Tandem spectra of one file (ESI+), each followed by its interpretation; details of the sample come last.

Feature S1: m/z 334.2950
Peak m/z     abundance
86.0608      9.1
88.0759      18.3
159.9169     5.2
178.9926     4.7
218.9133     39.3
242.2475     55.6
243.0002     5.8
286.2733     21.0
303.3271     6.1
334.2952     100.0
Ion formula probably C18H40NO4+. It comes off at 4.3 min.

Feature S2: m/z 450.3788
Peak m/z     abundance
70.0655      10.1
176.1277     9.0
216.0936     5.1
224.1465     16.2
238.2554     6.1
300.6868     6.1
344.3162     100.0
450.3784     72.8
[M+H]+ of C24H51NO6; a weak lead is CCCCCCCCCCCCN(CCOCCOCCO)CCOCCOCCO or something close to it. It comes off at 4.3 min.
Candidates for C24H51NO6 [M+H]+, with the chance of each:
  42% CCCCCCCCCCCCN(CCOCCOCCO)CCOCCOCCO
  58% other

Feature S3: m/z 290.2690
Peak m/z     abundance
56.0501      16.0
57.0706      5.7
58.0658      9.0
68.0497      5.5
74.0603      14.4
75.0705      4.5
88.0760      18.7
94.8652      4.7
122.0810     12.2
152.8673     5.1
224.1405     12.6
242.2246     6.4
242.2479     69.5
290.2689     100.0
C16H36NO3+; most likely C16H35NO3 as [M+H]+. No structure assigned. Likely class: Organonitrogen compounds. It comes off at 4.3 min.
Candidates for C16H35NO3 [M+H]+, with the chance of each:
  49% N,N-bis(2-hydroxyethyl)dodecan-1-amine oxide, CCCCCCCCCCCC[N+]([O-])(CCO)CCO
  51% other

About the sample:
The study covers: Botrytis cinerea, Bacillus subtilis
MS platform: Q Exactive HF
This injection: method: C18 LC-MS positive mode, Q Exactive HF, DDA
Data set: Botrytis-Bacillus - Interaction
MassIVE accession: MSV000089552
